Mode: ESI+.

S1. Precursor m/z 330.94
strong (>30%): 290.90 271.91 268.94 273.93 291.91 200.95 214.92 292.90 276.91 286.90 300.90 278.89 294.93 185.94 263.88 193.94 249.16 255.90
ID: Reads as inorganic or metal-containing ion. Estimated probability 0.65. Retention 1.8 min.

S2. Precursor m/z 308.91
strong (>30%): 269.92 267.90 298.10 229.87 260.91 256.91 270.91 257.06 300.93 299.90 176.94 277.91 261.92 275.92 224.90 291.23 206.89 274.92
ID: Reads as inorganic or metal-containing ion. Estimated probability 0.65. Retention 1.8 min.

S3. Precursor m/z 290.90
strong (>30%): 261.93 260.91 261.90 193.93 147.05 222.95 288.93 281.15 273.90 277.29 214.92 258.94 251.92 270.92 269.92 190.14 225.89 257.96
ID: Reads as inorganic or metal-containing ion. Estimated probability 0.65. Retention 1.9 min.

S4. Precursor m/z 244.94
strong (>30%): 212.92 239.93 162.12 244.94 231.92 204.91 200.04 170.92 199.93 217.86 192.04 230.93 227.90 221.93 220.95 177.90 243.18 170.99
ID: Reads as inorganic or metal-containing ion. Estimated probability 0.65. Retention 1.9 min.

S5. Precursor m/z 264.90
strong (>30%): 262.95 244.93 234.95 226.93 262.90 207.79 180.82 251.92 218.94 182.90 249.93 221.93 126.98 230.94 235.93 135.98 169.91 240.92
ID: Reads as inorganic or metal-containing ion. Estimated probability 0.65. Retention 1.9 min.

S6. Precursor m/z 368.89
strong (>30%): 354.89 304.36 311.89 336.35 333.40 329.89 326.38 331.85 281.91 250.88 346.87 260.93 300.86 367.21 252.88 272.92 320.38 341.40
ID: Reads as inorganic or metal-containing ion. Estimated probability 0.65. Retention 2.0 min.

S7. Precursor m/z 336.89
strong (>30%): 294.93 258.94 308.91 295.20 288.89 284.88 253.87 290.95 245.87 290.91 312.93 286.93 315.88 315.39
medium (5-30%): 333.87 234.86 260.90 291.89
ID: Reads as inorganic or metal-containing ion. Estimated probability 0.65. Retention 2.0 min.

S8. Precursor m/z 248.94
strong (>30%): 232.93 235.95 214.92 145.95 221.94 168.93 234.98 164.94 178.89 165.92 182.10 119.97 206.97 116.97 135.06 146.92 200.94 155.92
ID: Reads as inorganic or metal-containing ion. Estimated probability 0.65. Retention 2.0 min.

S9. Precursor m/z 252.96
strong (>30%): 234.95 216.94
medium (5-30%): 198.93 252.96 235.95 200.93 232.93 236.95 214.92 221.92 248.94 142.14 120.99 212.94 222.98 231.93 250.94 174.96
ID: Reads as inorganic or metal-containing ion. Estimated probability 0.65. Retention 2.1 min.

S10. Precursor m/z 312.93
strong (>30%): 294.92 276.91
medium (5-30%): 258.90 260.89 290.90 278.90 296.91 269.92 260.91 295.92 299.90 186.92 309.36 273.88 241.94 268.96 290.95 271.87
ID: Reads as inorganic or metal-containing ion. Estimated probability 0.65. Retention 2.1 min.

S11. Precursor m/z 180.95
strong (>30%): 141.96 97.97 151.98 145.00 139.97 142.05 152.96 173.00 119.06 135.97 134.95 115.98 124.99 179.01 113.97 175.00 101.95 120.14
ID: Reads as inorganic or metal-containing ion. Estimated probability 0.65. Retention 2.1 min.

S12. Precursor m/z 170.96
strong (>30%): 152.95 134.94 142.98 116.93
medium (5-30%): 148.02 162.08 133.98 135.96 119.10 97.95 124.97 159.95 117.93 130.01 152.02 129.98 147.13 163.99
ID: Reads as inorganic or metal-containing ion. Estimated probability 0.65. Retention 2.2 min.

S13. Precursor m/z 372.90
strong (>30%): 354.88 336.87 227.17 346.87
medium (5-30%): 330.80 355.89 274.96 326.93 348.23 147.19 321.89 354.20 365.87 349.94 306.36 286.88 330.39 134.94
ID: Reads as inorganic or metal-containing ion. Estimated probability 0.65. Retention 2.2 min.

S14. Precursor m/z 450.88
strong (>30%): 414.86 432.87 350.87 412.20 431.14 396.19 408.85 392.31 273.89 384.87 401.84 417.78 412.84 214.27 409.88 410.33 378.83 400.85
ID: Reads as inorganic or metal-containing ion. Estimated probability 0.65. Retention 2.2 min.

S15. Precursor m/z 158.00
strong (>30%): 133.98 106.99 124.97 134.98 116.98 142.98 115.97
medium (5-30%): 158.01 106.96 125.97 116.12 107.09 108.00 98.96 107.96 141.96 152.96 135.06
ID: Reads as inorganic or metal-containing ion. Estimated probability 0.65. Retention 2.3 min.

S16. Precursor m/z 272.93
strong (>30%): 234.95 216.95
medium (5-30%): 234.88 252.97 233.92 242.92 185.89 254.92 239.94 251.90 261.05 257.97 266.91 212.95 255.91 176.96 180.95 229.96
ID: Reads as inorganic or metal-containing ion. Estimated probability 0.65. Retention 2.3 min.

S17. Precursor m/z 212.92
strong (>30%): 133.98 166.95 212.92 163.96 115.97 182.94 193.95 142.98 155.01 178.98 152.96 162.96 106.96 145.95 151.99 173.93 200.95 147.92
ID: Reads as inorganic or metal-containing ion. Estimated probability 0.65. Retention 2.3 min.

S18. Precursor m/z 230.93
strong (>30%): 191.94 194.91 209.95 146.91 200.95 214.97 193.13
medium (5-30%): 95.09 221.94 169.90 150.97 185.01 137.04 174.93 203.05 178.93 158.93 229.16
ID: Reads as inorganic or metal-containing ion. Estimated probability 0.65. Retention 2.4 min.

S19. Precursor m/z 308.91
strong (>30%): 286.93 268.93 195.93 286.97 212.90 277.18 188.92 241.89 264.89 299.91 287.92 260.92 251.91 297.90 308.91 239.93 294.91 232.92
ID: Reads as inorganic or metal-containing ion. Estimated probability 0.65. Retention 2.4 min.

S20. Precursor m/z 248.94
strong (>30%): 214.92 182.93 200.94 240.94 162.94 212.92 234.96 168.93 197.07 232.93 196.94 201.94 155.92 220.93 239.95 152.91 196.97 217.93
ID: Reads as inorganic or metal-containing ion. Estimated probability 0.65. Retention 2.4 min.

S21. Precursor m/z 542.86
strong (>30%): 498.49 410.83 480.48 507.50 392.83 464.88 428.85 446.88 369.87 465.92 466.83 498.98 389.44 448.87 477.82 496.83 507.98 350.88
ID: Reads as inorganic or metal-containing ion. Estimated probability 0.65. Retention 2.5 min.

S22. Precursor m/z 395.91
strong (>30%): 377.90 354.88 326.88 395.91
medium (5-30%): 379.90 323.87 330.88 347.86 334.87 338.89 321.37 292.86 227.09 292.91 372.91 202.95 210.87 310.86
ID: Reads as inorganic or metal-containing ion. Estimated probability 0.65. Retention 2.5 min.

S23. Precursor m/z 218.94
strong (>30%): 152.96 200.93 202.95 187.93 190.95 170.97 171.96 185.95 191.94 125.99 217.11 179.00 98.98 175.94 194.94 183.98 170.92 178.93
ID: Reads as inorganic or metal-containing ion. Estimated probability 0.65. Retention 2.5 min.

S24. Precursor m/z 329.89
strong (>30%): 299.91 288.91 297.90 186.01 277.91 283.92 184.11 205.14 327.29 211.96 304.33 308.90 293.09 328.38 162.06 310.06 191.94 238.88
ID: Reads as inorganic or metal-containing ion. Estimated probability 0.65. Retention 2.5 min.

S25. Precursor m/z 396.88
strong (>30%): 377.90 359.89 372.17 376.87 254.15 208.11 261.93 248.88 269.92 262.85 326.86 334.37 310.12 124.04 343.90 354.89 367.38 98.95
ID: Reads as inorganic or metal-containing ion. Estimated probability 0.65. Retention 2.6 min.

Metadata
Organism listed for the study: Montastraea annularis
MS platform: maXis
Sample: method: maXis
Project: M annularis microbial community isolates
Tags: proteomics
